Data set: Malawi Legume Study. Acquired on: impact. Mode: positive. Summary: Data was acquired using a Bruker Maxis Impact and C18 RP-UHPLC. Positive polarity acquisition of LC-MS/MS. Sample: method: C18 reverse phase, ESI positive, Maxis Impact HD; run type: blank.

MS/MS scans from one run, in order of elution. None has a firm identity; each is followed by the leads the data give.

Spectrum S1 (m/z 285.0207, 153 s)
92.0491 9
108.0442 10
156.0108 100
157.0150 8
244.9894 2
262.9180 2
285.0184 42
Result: Likely Sulfachloropyridazine, Nc1ccc(S(=O)(=O)Nc2ccc(Cl)nn2)cc1 (C10H9ClN4O2S, [M+H]+). (p = 0.89).
Structure candidates for C10H9ClN4O2S [M+H]+, most likely first: Sulfachloropyridazine, Nc1ccc(S(=O)(=O)Nc2ccc(Cl)nn2)cc1: 0.89; Sulfaclozine, Nc1ccc(S(=O)(=O)Nc2cncc(Cl)n2)cc1: 0.04; other: 0.07
Peak assignments: 285.0184 = precursor; 156.0108 = C6H6NO2S+ from *S(=O)(=O)c1ccc(N)cc1; 108.0442 = C6H6NO+; 92.0491 = C6H6N+ from *c1ccc(N)cc1

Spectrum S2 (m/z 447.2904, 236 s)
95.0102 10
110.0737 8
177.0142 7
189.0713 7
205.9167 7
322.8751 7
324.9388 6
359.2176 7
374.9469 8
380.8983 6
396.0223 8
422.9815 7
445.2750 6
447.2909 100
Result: Tentative composition C21H44NaO8+. Another ion of the same compound would help confirm this.

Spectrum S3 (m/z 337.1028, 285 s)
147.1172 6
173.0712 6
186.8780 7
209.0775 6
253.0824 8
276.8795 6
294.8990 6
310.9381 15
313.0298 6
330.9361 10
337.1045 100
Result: Tentative composition C18H18NaO5+. Another ion of the same compound would help confirm this.

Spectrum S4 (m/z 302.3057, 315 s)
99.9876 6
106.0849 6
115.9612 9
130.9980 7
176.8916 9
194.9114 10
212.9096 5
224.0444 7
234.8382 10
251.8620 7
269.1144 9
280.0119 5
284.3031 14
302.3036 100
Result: Tentative composition C18H40NO2+.

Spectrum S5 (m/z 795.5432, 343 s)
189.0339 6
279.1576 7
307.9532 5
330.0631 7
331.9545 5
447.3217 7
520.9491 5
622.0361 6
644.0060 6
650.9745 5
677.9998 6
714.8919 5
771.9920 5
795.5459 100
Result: Tentative composition C39H80NaO14+. Another ion of the same compound would help confirm this.

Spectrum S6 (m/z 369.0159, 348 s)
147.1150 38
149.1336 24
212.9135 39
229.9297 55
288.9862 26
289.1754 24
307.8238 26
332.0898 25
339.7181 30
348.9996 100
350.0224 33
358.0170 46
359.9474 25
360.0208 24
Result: No confident match or formula.

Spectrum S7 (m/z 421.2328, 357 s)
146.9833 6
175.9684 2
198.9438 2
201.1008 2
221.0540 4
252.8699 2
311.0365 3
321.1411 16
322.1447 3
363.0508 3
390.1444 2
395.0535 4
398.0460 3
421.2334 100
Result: Ion formula C18H39NaO7P+; adduct and structure open.

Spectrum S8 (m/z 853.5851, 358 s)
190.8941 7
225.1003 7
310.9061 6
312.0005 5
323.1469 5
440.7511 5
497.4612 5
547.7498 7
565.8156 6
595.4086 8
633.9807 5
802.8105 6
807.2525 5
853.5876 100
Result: Ion formula C42H86NaO15+; adduct and structure open. Another ion of the same compound would help confirm this.

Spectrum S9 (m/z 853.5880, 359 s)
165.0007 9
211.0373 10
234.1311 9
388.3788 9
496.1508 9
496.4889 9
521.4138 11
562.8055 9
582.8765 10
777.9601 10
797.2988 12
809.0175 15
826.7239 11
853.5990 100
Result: Tentative composition C42H86NaO15+. Another ion of the same compound would help confirm this.

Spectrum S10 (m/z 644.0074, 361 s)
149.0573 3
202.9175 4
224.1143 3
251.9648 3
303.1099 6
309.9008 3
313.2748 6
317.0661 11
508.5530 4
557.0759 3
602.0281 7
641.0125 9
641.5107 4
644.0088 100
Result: Unassigned.

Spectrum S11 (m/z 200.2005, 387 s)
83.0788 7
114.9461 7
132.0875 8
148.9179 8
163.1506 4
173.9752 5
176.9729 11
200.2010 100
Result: Tentative composition C12H26NO+.

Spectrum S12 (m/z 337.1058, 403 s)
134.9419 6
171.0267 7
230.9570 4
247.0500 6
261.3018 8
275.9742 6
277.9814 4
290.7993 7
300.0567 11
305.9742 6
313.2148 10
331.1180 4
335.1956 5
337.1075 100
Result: Ion formula C18H18NaO5+; adduct and structure open. Another ion of the same compound would help confirm this.

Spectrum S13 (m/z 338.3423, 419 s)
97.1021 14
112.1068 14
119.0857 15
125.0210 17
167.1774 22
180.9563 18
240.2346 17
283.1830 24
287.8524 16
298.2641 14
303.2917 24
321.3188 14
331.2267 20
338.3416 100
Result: Tentative composition C22H44NO+.

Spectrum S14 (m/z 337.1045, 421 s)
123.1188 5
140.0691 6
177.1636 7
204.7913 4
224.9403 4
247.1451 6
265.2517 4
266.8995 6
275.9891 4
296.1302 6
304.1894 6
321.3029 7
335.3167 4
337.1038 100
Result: Tentative composition C18H18NaO5+. This scan alone may not settle the call.

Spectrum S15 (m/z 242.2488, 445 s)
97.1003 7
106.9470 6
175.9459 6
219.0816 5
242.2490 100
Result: Tentative composition C15H32NO+.

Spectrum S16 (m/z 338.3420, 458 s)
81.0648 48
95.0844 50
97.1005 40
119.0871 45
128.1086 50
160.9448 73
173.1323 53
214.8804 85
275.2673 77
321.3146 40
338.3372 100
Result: Tentative composition C22H44NO+.

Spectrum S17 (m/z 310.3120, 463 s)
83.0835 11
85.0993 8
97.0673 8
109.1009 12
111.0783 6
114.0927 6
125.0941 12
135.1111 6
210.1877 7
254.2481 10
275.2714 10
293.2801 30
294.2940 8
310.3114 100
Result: Tentative composition C20H40NO+.

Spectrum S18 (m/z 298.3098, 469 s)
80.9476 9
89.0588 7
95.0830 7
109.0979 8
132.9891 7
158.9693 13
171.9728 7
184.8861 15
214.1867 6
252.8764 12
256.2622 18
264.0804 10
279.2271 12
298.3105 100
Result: C19H40NO+; most likely C19H39NO as [M+H]+. No structure assigned.

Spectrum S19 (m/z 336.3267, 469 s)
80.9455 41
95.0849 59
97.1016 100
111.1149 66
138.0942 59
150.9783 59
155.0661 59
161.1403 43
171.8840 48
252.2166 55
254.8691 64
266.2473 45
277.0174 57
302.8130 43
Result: Tentative composition C22H42NO+. Much of the strong signal is not assigned to this ion.

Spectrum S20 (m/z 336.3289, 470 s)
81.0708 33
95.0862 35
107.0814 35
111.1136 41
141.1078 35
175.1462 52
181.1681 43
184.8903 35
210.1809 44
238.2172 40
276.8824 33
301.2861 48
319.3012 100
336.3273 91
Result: Tentative composition C22H42NO+. This scan alone may not settle the call. Much of the strong signal is not assigned to this ion.

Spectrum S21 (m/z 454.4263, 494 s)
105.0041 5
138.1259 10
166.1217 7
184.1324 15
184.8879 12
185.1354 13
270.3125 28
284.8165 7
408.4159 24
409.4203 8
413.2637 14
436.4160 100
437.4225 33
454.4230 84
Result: Ion formula C28H56NO3+; adduct and structure open. This scan alone may not settle the call. (p = 0.97).
Structure candidates for C28H55NO3 [M+H]+, most likely first: 10-(octadecylamino)-10-oxodecanoic acid, CCCCCCCCCCCCCCCCCCNC(=O)CCCCCCCCC(=O)O: 0.29; other: 0.71
Peak assignments: 454.4230 = precursor; 436.4160 = C28H54NO2+; 184.1324 = C10H18NO2+; 166.1217 = C10H16NO+

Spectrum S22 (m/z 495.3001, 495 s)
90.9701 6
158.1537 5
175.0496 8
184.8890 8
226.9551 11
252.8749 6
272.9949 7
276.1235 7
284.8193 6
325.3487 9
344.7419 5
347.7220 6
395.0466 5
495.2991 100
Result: Ion formula C29H45NaO3P+; adduct and structure open. Another ion of the same compound would help confirm this.

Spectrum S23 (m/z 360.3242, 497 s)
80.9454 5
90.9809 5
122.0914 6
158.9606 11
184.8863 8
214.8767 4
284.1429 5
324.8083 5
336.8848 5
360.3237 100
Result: Ion formula C22H43NNaO+; adduct and structure open. Another ion of the same compound would help confirm this.

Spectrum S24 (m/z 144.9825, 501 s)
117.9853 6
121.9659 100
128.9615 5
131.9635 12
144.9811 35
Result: Tentative composition C2H7ClO3P+. This scan alone may not settle the call. Much of the strong signal is not assigned to this ion.

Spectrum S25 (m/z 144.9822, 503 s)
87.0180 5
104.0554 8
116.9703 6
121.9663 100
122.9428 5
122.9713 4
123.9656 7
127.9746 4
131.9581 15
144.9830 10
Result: Likely inorganic or metal-containing ion. (p = 0.80)

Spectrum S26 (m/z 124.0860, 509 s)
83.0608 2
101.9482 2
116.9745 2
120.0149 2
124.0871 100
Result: Tentative composition C6H10N3+. This scan alone may not settle the call.

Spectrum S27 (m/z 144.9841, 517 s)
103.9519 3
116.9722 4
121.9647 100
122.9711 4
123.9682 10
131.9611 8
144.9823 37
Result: Tentative composition C5H2N2NaS+. This scan alone may not settle the call. Much of the strong signal is not assigned to this ion.

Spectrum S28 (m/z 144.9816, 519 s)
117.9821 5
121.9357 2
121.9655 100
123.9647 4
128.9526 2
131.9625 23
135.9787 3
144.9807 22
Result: Likely inorganic or metal-containing ion. (p = 0.80)

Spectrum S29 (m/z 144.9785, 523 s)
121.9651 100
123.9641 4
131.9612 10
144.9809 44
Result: Likely inorganic or metal-containing ion. This scan alone may not settle the call. (p = 0.57)
